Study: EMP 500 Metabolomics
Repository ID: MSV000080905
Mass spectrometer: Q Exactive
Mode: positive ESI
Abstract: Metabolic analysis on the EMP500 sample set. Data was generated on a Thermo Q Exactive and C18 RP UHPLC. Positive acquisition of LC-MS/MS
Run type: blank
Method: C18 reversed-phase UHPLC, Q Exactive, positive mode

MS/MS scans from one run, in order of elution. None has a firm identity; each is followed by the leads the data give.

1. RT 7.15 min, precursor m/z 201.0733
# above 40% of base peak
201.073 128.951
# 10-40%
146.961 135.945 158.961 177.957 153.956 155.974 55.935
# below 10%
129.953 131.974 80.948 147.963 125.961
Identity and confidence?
Reads as inorganic or metal-containing ion. Confidence 0.80.

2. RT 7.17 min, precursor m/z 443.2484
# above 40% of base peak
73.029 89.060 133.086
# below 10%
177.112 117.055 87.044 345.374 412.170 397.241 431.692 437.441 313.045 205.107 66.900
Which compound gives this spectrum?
Fragment formulas: 177.112 C8H17O4+, 89.060 C4H9O2+, 73.029 C3H5O2+. Likely formula C19H38O11 ([M+H]+, ion C19H39O11+). Confidence 0.76.
Structure candidates for C19H38O11 [M+H]+, most likely first: O=COCCOCCOCCOCCOCCOCCOCCOCCOCCO (in silico) 0.17; O=C(O)CCOCCOCCOCCOCCOCCOCCOCCOCCO 0.05; other 0.78

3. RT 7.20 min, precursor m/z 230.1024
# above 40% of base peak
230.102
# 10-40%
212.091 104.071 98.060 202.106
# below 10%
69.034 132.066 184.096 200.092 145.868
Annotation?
Losses from the precursor: H2O to 212.091, CH2O to 200.092, CH2O2 to 184.096, C5H8O4 to 98.060. Peaks explained: 212.091 C10H14NO4+, 104.071 C4H10NO2+. Best ion formula, uncertain: C10H16NO5+. Confidence 0.77.

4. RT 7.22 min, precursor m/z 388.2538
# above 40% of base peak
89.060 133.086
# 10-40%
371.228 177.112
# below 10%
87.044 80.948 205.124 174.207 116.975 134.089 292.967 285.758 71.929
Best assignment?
Losses from the precursor: NH3 to 371.228. Likely Octaethylene glycol, OCCOCCOCCOCCOCCOCCOCCOCCO (C16H34O9, [M+NH4]+). Confidence 0.90.
Structure candidates for C16H34O9 [M+NH4]+, most likely first: Octaethylene glycol, OCCOCCOCCOCCOCCOCCOCCOCCO 0.90; other 0.10

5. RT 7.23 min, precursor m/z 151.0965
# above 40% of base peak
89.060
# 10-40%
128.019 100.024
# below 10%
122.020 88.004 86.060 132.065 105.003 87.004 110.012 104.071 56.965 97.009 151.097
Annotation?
[M+H]+ of C6H14O4; a weak lead is Triethylene glycol, OCCOCCOCCO or something close to it. Confidence 0.51.
Structure candidates for C6H14O4 [M+H]+, most likely first: Triethylene glycol, OCCOCCOCCO 0.46; other 0.54

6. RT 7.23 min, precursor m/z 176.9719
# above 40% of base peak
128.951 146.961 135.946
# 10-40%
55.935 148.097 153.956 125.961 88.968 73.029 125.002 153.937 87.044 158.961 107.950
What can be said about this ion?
Reads as inorganic or metal-containing ion. Confidence 0.80.

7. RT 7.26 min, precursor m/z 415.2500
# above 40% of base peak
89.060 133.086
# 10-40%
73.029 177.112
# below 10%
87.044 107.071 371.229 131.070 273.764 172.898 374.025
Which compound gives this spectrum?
Candidate ion formulas, none certain: C22H39O5S+, score 0.88. If right, neutral C22H38O5S, [M+H]+. Assuming C22H39O5S+: peaks explained: 87.044 C4H7O2+, 73.029 C3H5O2+.

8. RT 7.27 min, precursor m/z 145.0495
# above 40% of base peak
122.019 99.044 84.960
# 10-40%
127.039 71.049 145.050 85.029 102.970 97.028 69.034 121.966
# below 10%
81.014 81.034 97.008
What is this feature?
Losses from the precursor: H2O to 127.039, CH2O2 to 99.044, C2H4O2 to 85.029, C2H2O3 to 71.049. Main product ions: 127.039 C6H7O3+, 99.044 C5H7O2+, 71.049 C4H7O+. Best ion formula, uncertain: C6H9O4+. Some main peaks are unassigned, so the spectrum may be mixed.

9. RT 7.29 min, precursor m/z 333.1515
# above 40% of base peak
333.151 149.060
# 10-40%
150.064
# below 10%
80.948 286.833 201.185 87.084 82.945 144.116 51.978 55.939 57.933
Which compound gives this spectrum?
Tentatively O=COCCOCCOCCOCCOCCOCCO (C13H26O8, [M+Na]+). Another ion of the same compound would help confirm this. Confidence 0.66.

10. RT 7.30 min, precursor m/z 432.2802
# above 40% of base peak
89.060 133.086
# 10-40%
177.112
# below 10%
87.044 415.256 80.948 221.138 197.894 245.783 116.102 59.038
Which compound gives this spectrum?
Peaks explained: 177.112 C8H17O4+, 89.060 C4H9O2+, 87.044 C4H7O2+. Likely Nonaethylene glycol, OCCOCCOCCOCCOCCOCCOCCOCCOCCO (C18H38O10, [M+NH4]+). Confidence 0.88.
Structure candidates for C18H38O10 [M+NH4]+, most likely first: Nonaethylene glycol, OCCOCCOCCOCCOCCOCCOCCOCCOCCO 0.88; other 0.12

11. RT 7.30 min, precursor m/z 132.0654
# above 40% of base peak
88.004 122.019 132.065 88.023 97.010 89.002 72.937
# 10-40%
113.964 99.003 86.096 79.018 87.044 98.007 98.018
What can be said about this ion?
Losses from the precursor: CH3NO to 87.044. Best ion formula, uncertain: C5H10NO3+. This spectrum alone may not be enough to confirm it. Some main peaks are unassigned, so the spectrum may be mixed.

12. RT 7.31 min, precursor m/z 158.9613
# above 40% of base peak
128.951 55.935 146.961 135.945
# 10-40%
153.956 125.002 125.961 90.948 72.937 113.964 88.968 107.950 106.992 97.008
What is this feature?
Reads as inorganic or metal-containing ion. Confidence 0.80.

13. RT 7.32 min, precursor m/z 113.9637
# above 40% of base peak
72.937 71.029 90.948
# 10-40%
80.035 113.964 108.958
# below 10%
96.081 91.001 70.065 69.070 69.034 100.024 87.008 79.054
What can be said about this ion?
Likely iron adduct ion: FeC2H4NO+. Confidence 0.97.

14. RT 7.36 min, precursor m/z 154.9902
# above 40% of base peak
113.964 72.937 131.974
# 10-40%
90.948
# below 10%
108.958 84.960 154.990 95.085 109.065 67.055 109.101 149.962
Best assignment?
Reads as inorganic or metal-containing ion. Confidence 0.80.

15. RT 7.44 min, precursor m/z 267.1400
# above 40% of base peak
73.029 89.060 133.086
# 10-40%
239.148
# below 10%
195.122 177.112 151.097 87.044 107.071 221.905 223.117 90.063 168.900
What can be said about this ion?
Low-mass fragments fit 89.060 C4H9O2+, 73.029 C3H5O2+.

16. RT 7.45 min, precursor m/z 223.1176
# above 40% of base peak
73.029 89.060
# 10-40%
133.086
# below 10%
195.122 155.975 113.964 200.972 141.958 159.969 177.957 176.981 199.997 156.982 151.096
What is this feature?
Fragments: 195.122 C8H19O5+, 89.060 C4H9O2+, 73.029 C3H5O2+. [M+H]+ of C9H18O6; a weak lead is 2-[2-[2-(2-hydroxyethoxy)ethoxy]ethoxy]ethyl formate, O=COCCOCCOCCOCCO or something close to it. Likely class: Carboxylic acids and derivatives. Confidence 0.52.
Structure candidates for C9H18O6 [M+H]+, most likely first: 2-[2-[2-(2-hydroxyethoxy)ethoxy]ethoxy]ethyl formate, O=COCCOCCOCCOCCO 0.43; other 0.57

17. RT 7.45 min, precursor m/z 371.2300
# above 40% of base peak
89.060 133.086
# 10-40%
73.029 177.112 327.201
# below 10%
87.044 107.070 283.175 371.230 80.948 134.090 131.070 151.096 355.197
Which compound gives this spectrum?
Low-mass fragments fit 89.060 C4H9O2+, 87.044 C4H7O2+, 73.029 C3H5O2+.

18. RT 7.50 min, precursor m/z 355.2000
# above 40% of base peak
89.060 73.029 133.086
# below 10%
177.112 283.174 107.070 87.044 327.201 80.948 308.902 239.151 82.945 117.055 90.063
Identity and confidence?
Low-mass fragments fit 89.060 C4H9O2+, 73.029 C3H5O2+. Candidate ion formulas, none certain: C17H33NaO4P+, score 0.25.

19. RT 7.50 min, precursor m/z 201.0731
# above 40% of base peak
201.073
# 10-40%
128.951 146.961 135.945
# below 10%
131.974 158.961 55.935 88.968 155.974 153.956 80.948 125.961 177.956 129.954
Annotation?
Reads as inorganic or metal-containing ion. Confidence 0.80.

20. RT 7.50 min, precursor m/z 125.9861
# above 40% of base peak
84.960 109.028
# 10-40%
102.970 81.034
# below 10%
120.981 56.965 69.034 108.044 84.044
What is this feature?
Likely calcium adduct ion: CaC3H4NO2+. Confidence 0.65.

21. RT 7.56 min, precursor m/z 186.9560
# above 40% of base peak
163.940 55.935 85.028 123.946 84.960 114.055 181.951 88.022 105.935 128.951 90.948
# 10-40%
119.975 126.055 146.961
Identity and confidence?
Reads as inorganic or metal-containing ion. Confidence 0.80.

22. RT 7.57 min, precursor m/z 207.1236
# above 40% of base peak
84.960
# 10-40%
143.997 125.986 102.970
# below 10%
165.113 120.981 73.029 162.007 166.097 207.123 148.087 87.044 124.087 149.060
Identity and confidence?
Best ion formula, uncertain: C10H15N4O+. This spectrum alone may not be enough to confirm it. Some main peaks are unassigned, so the spectrum may be mixed.

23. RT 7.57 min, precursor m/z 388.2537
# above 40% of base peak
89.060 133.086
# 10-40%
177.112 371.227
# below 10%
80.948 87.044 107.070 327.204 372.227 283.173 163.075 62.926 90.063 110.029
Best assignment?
Losses from the precursor: NH3 to 371.227. Likely Octaethylene glycol, OCCOCCOCCOCCOCCOCCOCCOCCO (C16H34O9, [M+NH4]+). Likely class: Organooxygen compounds. Confidence 0.90.
Structure candidates for C16H34O9 [M+NH4]+, most likely first: Octaethylene glycol, OCCOCCOCCOCCOCCOCCOCCOCCO 0.90; other 0.10

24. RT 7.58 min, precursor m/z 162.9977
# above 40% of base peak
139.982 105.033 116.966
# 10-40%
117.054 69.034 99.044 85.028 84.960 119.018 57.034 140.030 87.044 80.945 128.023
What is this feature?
Reads as inorganic or metal-containing ion. A better scan would help confirm this. Confidence 0.78.

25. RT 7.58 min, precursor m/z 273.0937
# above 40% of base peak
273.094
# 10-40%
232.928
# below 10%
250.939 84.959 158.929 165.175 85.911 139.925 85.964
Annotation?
Reads as inorganic or metal-containing ion. A better scan would help confirm this. Confidence 0.78.

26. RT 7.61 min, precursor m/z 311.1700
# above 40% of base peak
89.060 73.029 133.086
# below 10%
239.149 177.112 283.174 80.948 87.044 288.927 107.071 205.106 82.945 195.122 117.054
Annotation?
Likely O=COCCOCCOCCOCCOCCOCCO (C13H26O8, [M+H]+). Confidence 0.71.
Structure candidates for C13H26O8 [M+H]+, most likely first: O=COCCOCCOCCOCCOCCOCCO 0.71; O=C(O)CCOCCOCCOCCOCCOCCO 0.03; other 0.26

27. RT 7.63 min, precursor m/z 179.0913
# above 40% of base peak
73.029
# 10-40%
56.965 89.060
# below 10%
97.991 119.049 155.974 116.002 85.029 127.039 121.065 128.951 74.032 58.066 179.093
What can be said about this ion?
Fragments: 89.060 C4H9O2+, 73.029 C3H5O2+. Best ion formula, uncertain: C7H15O5+. Confidence 0.63.
Structure candidates for C7H14O5 [M+H]+, most likely first: 2-[2-(2-hydroxyethoxy)ethoxy]ethyl formate, O=COCCOCCOCCO 0.23; other 0.77

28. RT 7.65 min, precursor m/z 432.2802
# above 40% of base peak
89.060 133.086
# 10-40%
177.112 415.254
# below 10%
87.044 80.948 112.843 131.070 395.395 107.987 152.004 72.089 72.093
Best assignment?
Losses from the precursor: NH3 to 415.254. Fragment formulas: 415.254 C18H39O10+, 177.112 C8H17O4+, 89.060 C4H9O2+. Likely Nonaethylene glycol, OCCOCCOCCOCCOCCOCCOCCOCCOCCO (C18H38O10, [M+NH4]+). Likely class: Organooxygen compounds. Confidence 0.88.
Structure candidates for C18H38O10 [M+NH4]+, most likely first: Nonaethylene glycol, OCCOCCOCCOCCOCCOCCOCCOCCOCCO 0.88; other 0.12

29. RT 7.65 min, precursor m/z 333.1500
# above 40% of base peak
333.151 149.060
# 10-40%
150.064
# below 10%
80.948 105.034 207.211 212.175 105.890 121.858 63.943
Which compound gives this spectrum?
Tentatively O=COCCOCCOCCOCCOCCOCCO (C13H26O8, [M+Na]+). Another ion of the same compound would help confirm this. Confidence 0.52.
